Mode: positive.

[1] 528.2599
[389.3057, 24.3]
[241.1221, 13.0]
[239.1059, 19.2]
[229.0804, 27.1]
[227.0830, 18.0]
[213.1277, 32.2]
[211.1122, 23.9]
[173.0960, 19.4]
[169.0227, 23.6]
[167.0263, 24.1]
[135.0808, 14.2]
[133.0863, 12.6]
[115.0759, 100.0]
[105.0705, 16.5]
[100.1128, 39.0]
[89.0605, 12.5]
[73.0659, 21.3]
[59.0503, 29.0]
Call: Best ion formula, uncertain: C29H38NO8+. Another ion of the same compound would help confirm this. Eluted at 13.3 min.
Fragment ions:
- m/z 59.0503 C3H7O+
- m/z 73.0659 C4H9O+
- m/z 100.1128 C6H14N+
- m/z 105.0705 C8H9+
- m/z 115.0759 C6H11O2+
- m/z 135.0808 C9H11O+
- m/z 173.0960 C12H13O+
- m/z 211.1122 C15H15O+
- m/z 213.1277 C15H17O+
- m/z 241.1221 C16H17O2+

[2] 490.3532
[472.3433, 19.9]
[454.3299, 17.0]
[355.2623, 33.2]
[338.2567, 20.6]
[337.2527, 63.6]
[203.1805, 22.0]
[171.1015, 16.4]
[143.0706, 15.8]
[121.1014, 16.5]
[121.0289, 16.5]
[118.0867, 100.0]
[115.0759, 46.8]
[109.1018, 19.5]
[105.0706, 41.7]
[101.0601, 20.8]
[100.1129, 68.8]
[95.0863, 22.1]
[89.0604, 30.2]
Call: Best ion formula, uncertain: C29H48NO5+. Class: Steroids and steroid derivatives. Eluted at 13.3 min.
Fragment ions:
- m/z 95.0863 C7H11+
- m/z 100.1129 C6H14N+
- m/z 101.0601 C5H9O2+
- m/z 105.0706 C8H9+
- m/z 109.1018 C8H13+
- m/z 115.0759 C6H11O2+
- m/z 118.0867 C5H12NO2+
- m/z 121.0289 C7H5O2+
- m/z 121.1014 C9H13+
- m/z 171.1015 C9H15O3+
- m/z 203.1805 C15H23+
- m/z 355.2623 C24H35O2+ (loss of C5H13NO3)
- m/z 472.3433 C29H46NO4+ (loss of H2O)

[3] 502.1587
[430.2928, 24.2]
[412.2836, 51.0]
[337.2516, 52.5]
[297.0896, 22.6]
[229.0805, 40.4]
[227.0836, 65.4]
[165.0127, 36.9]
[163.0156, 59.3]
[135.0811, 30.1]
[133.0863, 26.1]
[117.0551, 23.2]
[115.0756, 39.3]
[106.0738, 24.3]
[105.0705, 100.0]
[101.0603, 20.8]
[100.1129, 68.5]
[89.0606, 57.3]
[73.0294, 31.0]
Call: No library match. No confident formula. Low-mass fragments fit 117.0551 C5H9O3+, 105.0705 C8H9+, 100.1129 C6H14N+, 89.0606 C4H9O2+, 73.0294 C3H5O2+. Commonly read as 89.0606 (polyethylene glycol unit), though other structures fit. Eluted at 13.3 min.

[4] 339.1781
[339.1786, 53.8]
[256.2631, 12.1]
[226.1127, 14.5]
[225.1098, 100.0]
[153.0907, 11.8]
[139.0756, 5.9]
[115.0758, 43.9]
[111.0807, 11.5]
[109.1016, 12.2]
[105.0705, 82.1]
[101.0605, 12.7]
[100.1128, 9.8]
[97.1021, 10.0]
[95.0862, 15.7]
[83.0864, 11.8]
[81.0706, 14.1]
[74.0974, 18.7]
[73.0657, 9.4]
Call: Best ion formula, uncertain: C16H28NaO6+. Eluted at 13.3 min.
Fragment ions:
- m/z 73.0657 C4H9O+
- m/z 81.0706 C6H9+
- m/z 83.0864 C6H11+
- m/z 95.0862 C7H11+
- m/z 97.1021 C7H13+
- m/z 101.0605 C5H9O2+
- m/z 105.0705 C8H9+
- m/z 109.1016 C8H13+
- m/z 111.0807 C7H11O+
- m/z 115.0758 C6H11O2+
- m/z 139.0756 C8H11O2+
- m/z 153.0907 C9H13O2+ (loss of C7H15NaO4)
- m/z 225.1098 C10H18NaO4+ (loss of C6H10O2)
- m/z 339.1786 precursor

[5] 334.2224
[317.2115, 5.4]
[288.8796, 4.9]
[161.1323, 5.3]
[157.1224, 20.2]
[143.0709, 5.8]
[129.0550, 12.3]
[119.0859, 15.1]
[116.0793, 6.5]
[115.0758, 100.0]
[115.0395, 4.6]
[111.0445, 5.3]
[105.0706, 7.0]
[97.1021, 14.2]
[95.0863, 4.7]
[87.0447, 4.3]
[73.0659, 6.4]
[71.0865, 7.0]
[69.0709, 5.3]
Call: C16H32NO6+; most likely C16H28O6 as [M+NH4]+. No structure assigned. Eluted at 13.3 min.
Fragment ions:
- m/z 69.0709 C5H9+
- m/z 71.0865 C5H11+
- m/z 73.0659 C4H9O+
- m/z 87.0447 C4H7O2+
- m/z 95.0863 C7H11+
- m/z 97.1021 C7H13+
- m/z 105.0706 C8H9+
- m/z 111.0445 C6H7O2+
- m/z 115.0395 C5H7O3+
- m/z 115.0758 C6H11O2+
- m/z 119.0859 C9H11+
- m/z 129.0550 C6H9O3+
- m/z 157.1224 C9H17O2+ (loss of C7H15NO4)
- m/z 161.1323 C12H17+ (loss of C4H15NO6)

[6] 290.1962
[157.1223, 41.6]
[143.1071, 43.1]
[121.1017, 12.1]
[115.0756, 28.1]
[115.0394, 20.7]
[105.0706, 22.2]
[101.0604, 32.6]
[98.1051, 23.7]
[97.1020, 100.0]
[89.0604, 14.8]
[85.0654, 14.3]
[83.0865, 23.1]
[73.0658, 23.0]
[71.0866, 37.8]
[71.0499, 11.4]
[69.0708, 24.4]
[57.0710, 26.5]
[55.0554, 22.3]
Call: C14H28NO5+; most likely C14H24O5 as [M+NH4]+. No structure assigned. Eluted at 13.4 min.
Fragment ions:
- m/z 55.0554 C4H7+
- m/z 57.0710 C4H9+
- m/z 69.0708 C5H9+
- m/z 71.0499 C4H7O+
- m/z 71.0866 C5H11+
- m/z 73.0658 C4H9O+
- m/z 83.0865 C6H11+
- m/z 85.0654 C5H9O+
- m/z 89.0604 C4H9O2+
- m/z 97.1020 C7H13+ (loss of C7H15NO5)
- m/z 101.0604 C5H9O2+ (loss of C9H19NO3)
- m/z 105.0706 C8H9+ (loss of C6H19NO5)
- m/z 115.0394 C5H7O3+ (loss of C9H21NO2)
- m/z 115.0756 C6H11O2+ (loss of C8H17NO3)
- m/z 121.1017 C9H13+ (loss of C5H15NO5)
- m/z 143.1071 C8H15O2+ (loss of C6H13NO3)
- m/z 157.1223 C9H17O2+ (loss of C5H11NO3)

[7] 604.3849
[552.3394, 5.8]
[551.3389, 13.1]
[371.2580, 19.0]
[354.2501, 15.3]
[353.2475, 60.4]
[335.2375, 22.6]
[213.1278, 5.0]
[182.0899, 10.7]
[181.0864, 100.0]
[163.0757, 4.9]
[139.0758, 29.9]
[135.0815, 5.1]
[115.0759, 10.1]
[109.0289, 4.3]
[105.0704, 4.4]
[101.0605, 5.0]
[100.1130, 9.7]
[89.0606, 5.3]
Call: C34H54NO8+; most likely C34H50O8 as [M+NH4]+. No structure assigned. Eluted at 13.4 min.
Fragment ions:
- m/z 101.0605 C5H9O2+
- m/z 105.0704 C8H9+
- m/z 109.0289 C6H5O2+
- m/z 115.0759 C6H11O2+
- m/z 135.0815 C9H11O+
- m/z 139.0758 C8H11O2+
- m/z 163.0757 C10H11O2+
- m/z 181.0864 C10H13O3+
- m/z 213.1278 C15H17O+
- m/z 335.2375 C24H31O+
- m/z 353.2475 C24H33O2+
- m/z 371.2580 C24H35O3+
- m/z 551.3389 C34H47O6+ (loss of 2 H2O + NH3)

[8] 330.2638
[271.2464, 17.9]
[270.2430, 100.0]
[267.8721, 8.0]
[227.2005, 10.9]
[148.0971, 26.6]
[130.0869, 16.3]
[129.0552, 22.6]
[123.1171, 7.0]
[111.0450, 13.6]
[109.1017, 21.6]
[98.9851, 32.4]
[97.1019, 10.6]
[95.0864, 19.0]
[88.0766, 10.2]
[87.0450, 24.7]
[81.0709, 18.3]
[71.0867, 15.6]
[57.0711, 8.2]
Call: Best ion formula, uncertain: C18H36NO4+. Eluted at 13.4 min.
Chance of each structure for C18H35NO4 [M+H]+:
- 2-[dodecanoyl(2-hydroxyethyl)amino]ethyl acetate, CCCCCCCCCCCC(=O)N(CCO)CCOC(C)=O 19%
- something else 81%
Fragment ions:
- m/z 57.0711 C4H9+
- m/z 71.0867 C5H11+
- m/z 81.0709 C6H9+
- m/z 87.0450 C4H7O2+
- m/z 88.0766 C4H10NO+
- m/z 95.0864 C7H11+
- m/z 97.1019 C7H13+
- m/z 109.1017 C8H13+
- m/z 111.0450 C6H7O2+
- m/z 123.1171 C9H15+
- m/z 129.0552 C6H9O3+
- m/z 130.0869 C6H12NO2+
- m/z 148.0971 C6H14NO3+ (loss of C12H22O)
- m/z 227.2005 C14H27O2+ (loss of C4H9NO2)
- m/z 270.2430 C16H32NO2+ (loss of C2H4O2)

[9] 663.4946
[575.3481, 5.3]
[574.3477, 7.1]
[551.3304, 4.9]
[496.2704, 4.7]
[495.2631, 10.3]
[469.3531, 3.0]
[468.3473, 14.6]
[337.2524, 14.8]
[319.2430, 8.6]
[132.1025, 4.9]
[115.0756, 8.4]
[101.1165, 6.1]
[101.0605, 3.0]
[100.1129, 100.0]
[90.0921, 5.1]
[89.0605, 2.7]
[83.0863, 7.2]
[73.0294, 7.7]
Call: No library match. Candidate ion formulas, none certain: C38H67N2O7+, score 0.09. Low-mass fragments fit 100.1129 C6H14N+, 90.0921 C4H12NO+, 83.0863 C6H11+, 73.0294 C3H5O2+. Eluted at 13.4 min.

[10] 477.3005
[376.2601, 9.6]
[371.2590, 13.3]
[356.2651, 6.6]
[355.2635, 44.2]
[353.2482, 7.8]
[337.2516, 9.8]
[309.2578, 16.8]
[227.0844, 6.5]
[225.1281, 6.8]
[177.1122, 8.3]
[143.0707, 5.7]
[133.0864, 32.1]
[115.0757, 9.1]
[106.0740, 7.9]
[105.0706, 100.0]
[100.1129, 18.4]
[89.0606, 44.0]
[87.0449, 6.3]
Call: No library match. No confident formula. Low-mass fragments fit 105.0706 C8H9+, 100.1129 C6H14N+, 89.0606 C4H9O2+, 87.0449 C4H7O2+. Commonly read as 89.0606 (polyethylene glycol unit), though other structures fit. Eluted at 13.4 min.

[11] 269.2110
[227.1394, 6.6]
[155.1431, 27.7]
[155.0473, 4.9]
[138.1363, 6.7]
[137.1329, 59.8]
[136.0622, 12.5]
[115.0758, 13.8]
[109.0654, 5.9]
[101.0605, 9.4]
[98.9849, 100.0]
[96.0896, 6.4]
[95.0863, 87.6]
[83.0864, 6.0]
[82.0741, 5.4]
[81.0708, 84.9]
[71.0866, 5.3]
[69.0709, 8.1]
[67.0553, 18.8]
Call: The ion is C16H29O3+. Eluted at 13.4 min.
Fragment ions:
- m/z 67.0553 C5H7+
- m/z 69.0709 C5H9+
- m/z 71.0866 C5H11+ (loss of C11H18O3)
- m/z 81.0708 C6H9+ (loss of C10H20O3)
- m/z 83.0864 C6H11+ (loss of C10H18O3)
- m/z 95.0863 C7H11+ (loss of C9H18O3)
- m/z 101.0605 C5H9O2+ (loss of C11H20O)
- m/z 109.0654 C7H9O+ (loss of C9H20O2)
- m/z 115.0758 C6H11O2+ (loss of C10H18O)
- m/z 137.1329 C10H17+ (loss of C6H12O3)
- m/z 155.1431 C10H19O+ (loss of C6H10O2)

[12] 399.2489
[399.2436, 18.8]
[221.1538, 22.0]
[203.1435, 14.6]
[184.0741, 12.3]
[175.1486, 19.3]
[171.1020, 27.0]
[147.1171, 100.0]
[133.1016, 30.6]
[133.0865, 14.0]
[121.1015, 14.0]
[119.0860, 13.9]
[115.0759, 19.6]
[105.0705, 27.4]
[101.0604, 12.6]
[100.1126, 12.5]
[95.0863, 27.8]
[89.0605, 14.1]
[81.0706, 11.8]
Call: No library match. Candidate ion formulas, none certain: C20H35N2O6+, score 0.34. Low-mass fragments fit 147.1171 C11H15+, 133.1016 C10H13+, 121.1015 C9H13+, 119.0860 C9H11+, 105.0705 C8H9+, 101.0604 C5H9O2+, 100.1126 C6H14N+, 95.0863 C7H11+, 89.0605 C4H9O2+, 81.0706 C6H9+. Eluted at 13.5 min.

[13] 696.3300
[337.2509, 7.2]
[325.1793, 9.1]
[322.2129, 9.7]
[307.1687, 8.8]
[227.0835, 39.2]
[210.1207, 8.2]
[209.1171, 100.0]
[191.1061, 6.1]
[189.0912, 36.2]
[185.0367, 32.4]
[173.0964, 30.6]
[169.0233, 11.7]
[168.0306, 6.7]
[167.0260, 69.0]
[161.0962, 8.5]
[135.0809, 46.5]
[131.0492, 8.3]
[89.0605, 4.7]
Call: C39H51ClNO8+; most likely C39H47ClO8 as [M+NH4]+. No structure assigned. Eluted at 13.5 min.
Chance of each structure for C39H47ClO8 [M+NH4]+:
- CC(C)(c1ccc(OCC(O)CO)cc1)c1ccc(OCC(O)COc2ccc(C(C)(C)c3ccc(OCC(O)CCl)cc3)cc2)cc1 (in silico) 21%
- something else 79%
Fragment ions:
- m/z 131.0492 C9H7O+
- m/z 135.0809 C9H11O+
- m/z 161.0962 C11H13O+
- m/z 167.0260 C9H8ClO+
- m/z 173.0964 C12H13O+
- m/z 185.0367 C9H10ClO2+
- m/z 189.0912 C12H13O2+
- m/z 191.1061 C12H15O2+
- m/z 209.1171 C12H17O3+
- m/z 227.0835 C12H16ClO2+
- m/z 337.2509 C18H38ClO3+

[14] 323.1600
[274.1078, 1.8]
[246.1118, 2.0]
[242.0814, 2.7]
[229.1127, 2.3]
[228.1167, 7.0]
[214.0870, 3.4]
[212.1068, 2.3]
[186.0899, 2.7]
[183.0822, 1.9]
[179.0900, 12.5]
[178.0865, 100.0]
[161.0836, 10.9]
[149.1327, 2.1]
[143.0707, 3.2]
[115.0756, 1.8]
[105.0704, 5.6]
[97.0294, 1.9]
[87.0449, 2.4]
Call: C16H23N2O5+; most likely C16H19NO5 as [M+NH4]+. No structure assigned. Eluted at 13.5 min.
Fragment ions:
- m/z 105.0704 C8H9+
- m/z 161.0836 C10H11NO+•
- m/z 178.0865 C10H12NO2+ (loss of C6H11NO3)

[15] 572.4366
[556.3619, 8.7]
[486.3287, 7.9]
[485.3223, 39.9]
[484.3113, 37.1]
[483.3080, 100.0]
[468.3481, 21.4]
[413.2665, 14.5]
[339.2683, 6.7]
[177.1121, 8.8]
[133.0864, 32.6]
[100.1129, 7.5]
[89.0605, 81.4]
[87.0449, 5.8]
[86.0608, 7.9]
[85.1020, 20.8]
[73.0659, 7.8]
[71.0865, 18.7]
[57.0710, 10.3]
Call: The ion is C28H62NO10+. Eluted at 13.5 min.

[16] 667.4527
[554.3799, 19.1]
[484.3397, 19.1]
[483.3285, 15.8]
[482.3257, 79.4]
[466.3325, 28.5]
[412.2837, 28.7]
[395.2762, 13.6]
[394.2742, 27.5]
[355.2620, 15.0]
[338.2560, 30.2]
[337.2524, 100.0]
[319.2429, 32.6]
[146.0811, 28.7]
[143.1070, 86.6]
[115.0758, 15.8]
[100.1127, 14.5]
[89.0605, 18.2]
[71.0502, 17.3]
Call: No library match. No confident formula. Low-mass fragments fit 146.0811 C6H12NO3+, 100.1127 C6H14N+, 89.0605 C4H9O2+, 71.0502 C4H7O+. Commonly read as 89.0605 (polyethylene glycol unit), though other structures fit. Eluted at 13.5 min.

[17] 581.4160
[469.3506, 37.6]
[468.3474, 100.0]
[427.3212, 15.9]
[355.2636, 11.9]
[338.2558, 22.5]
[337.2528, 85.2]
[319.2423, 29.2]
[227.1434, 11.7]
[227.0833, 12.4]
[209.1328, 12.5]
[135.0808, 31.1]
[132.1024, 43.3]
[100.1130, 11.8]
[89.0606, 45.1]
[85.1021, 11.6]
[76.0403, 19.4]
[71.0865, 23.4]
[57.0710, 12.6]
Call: C32H57N2O7+; most likely C32H53NO7 as [M+NH4]+. No structure assigned. Eluted at 13.5 min.
Fragment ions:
- m/z 57.0710 C4H9+
- m/z 71.0865 C5H11+
- m/z 76.0403 C2H6NO2+
- m/z 85.1021 C6H13+
- m/z 100.1130 C6H14N+
- m/z 132.1024 C6H14NO2+
- m/z 135.0808 C9H11O+
- m/z 209.1328 C16H17+
- m/z 227.0833 C13H11N2O2+
- m/z 227.1434 C16H19O+
- m/z 319.2423 C24H31+
- m/z 427.3212 C23H43N2O5+ (loss of C9H14O2)
- m/z 468.3474 C30H46NO3+ (loss of C2H11NO4)

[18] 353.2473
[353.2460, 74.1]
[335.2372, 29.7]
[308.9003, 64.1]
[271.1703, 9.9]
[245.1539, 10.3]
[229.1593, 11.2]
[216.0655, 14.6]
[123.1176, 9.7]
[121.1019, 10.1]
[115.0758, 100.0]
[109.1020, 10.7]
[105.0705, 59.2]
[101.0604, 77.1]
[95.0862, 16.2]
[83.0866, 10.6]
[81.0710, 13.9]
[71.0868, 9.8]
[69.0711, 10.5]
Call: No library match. No confident formula. Losses from the precursor: H2O to 335.2372. Low-mass fragments fit 123.1176 C9H15+, 121.1019 C9H13+, 109.1020 C8H13+, 105.0705 C8H9+, 101.0604 C5H9O2+, 95.0862 C7H11+, 83.0866 C6H11+, 81.0710 C6H9+, 71.0868 C5H11+, 69.0711 C5H9+. Eluted at 13.5 min.

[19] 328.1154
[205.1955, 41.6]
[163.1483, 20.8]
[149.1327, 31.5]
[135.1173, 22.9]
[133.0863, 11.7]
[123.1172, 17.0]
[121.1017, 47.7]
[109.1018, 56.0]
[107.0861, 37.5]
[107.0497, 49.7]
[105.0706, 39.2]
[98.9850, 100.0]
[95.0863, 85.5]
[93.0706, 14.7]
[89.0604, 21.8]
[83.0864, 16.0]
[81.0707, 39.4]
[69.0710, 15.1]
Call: Best ion formula, uncertain: C16H19NNaO5+. Another ion of the same compound would help confirm this. Eluted at 13.5 min.
Fragment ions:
- m/z 69.0710 C5H9+
- m/z 81.0707 C6H9+
- m/z 83.0864 C6H11+
- m/z 89.0604 C4H9O2+
- m/z 93.0706 C7H9+
- m/z 95.0863 C7H11+
- m/z 105.0706 C8H9+
- m/z 107.0497 C7H7O+
- m/z 107.0861 C8H11+
- m/z 109.1018 C8H13+
- m/z 121.1017 C9H13+
- m/z 123.1172 C9H15+
- m/z 133.0863 C6H13O3+ (loss of C10H6NNaO2)
- m/z 135.1173 C10H15+ (loss of C6H4NNaO5)
- m/z 149.1327 C11H17+ (loss of C5H2NNaO5)

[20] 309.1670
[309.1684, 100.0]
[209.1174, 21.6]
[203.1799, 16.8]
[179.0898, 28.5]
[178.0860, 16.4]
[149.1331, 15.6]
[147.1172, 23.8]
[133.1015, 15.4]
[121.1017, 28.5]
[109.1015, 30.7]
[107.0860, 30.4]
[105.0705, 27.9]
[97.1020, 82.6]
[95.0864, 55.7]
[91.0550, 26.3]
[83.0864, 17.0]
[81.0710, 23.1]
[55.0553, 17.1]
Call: C15H26NaO5+; most likely C15H26O5 as [M+Na]+. No structure assigned. Another ion of the same compound would help confirm this. Eluted at 13.5 min.
Fragment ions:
- m/z 55.0553 C4H7+
- m/z 81.0710 C6H9+
- m/z 83.0864 C6H11+
- m/z 91.0550 C7H7+
- m/z 95.0864 C7H11+
- m/z 97.1020 C7H13+
- m/z 105.0705 C8H9+
- m/z 107.0860 C8H11+
- m/z 109.1015 C8H13+
- m/z 121.1017 C9H13+ (loss of C6H13NaO5)
- m/z 133.1015 C10H13+ (loss of C5H13NaO5)
- m/z 147.1172 C11H15+ (loss of C4H11NaO5)
- m/z 149.1331 C11H17+ (loss of C4H9NaO5)
- m/z 209.1174 C12H17O3+ (loss of C3H9NaO2)
- m/z 309.1684 precursor

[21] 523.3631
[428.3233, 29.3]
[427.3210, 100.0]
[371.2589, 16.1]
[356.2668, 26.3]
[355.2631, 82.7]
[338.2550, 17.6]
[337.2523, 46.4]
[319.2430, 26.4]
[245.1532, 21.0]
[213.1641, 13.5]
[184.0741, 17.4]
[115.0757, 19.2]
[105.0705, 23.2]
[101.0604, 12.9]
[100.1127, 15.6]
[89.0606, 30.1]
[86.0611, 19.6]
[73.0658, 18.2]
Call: C30H51O7+; most likely C30H50O7 as [M+H]+. No structure assigned. Eluted at 13.5 min.
Fragment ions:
- m/z 73.0658 C4H9O+
- m/z 101.0604 C5H9O2+
- m/z 105.0705 C8H9+
- m/z 115.0757 C6H11O2+
- m/z 184.0741 C9H12O4+•
- m/z 213.1641 C16H21+
- m/z 245.1532 C16H21O2+
- m/z 427.3210 C28H43O3+ (loss of C2H8O4)

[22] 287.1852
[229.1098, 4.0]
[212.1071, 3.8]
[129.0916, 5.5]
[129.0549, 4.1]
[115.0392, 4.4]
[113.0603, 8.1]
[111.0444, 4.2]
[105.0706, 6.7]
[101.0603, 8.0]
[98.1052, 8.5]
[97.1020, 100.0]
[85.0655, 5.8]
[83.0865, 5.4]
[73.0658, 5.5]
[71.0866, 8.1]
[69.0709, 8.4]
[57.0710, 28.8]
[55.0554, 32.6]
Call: Best ion formula, uncertain: C15H27O5+. Eluted at 13.5 min.
Fragment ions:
- m/z 55.0554 C4H7+
- m/z 57.0710 C4H9+
- m/z 69.0709 C5H9+
- m/z 71.0866 C5H11+
- m/z 73.0658 C4H9O+
- m/z 83.0865 C6H11+
- m/z 85.0655 C5H9O+
- m/z 97.1020 C7H13+ (loss of C8H14O5)
- m/z 101.0603 C5H9O2+ (loss of C10H18O3)
- m/z 105.0706 C8H9+ (loss of C7H18O5)
- m/z 111.0444 C6H7O2+ (loss of C9H20O3)
- m/z 113.0603 C6H9O2+ (loss of C9H18O3)
- m/z 115.0392 C5H7O3+ (loss of C10H20O2)
- m/z 129.0549 C6H9O3+ (loss of C9H18O2)
- m/z 129.0916 C7H13O2+ (loss of C8H14O3)

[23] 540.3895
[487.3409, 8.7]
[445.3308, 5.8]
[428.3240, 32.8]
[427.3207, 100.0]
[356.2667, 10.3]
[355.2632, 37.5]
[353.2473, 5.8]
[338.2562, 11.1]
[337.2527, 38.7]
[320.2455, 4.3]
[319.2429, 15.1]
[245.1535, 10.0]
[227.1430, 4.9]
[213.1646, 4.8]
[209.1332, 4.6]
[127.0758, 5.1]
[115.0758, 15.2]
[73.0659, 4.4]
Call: C30H54NO7+; most likely C30H50O7 as [M+NH4]+. No structure assigned. Eluted at 13.6 min.

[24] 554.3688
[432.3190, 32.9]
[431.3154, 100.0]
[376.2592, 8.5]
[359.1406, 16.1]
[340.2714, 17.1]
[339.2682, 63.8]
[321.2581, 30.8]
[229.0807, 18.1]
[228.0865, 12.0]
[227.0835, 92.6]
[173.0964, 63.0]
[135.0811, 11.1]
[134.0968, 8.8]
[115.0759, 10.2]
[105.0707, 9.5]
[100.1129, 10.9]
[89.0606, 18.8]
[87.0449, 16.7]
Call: Best ion formula, uncertain: C30H52NO8+. This scan alone may not settle the call. Eluted at 13.6 min.

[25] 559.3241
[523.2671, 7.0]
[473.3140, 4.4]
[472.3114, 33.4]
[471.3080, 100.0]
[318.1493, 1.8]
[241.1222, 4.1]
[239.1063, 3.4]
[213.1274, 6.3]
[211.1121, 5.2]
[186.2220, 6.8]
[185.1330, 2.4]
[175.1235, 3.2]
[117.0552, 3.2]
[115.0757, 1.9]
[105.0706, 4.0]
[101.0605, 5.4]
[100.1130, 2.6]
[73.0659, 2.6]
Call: Best ion formula, uncertain: C30H48NaO8+. Another ion of the same compound would help confirm this. Eluted at 13.6 min.
Fragment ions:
- m/z 101.0605 C5H9O2+
- m/z 211.1121 C15H15O+
- m/z 213.1274 C15H17O+
- m/z 471.3080 C27H44NaO5+ (loss of C3H4O3)

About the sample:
Sample origin: Fusarium fujikuroi
Mass spectrometer: Q Exactive
Study design: Fusarium fujikuroi was grown in high- or low-nitrogen ICI medium, with or without conditioned medium from Ralstonia solanacearum GMI1000 or its ralsolamycin-deficient ΔrmyA mutant. The study asks how the bacterial lipopeptide ralsolamycin changes fungal secondary metabolite production.
Sample: treatment: conditioned medium of R. solanacearum ΔrmyA mutant (no ralsolamycin); material: culture extract; medium: high-nitrogen ICI medium (60 mM NH4NO3)
Dataset: Fusarium
Repository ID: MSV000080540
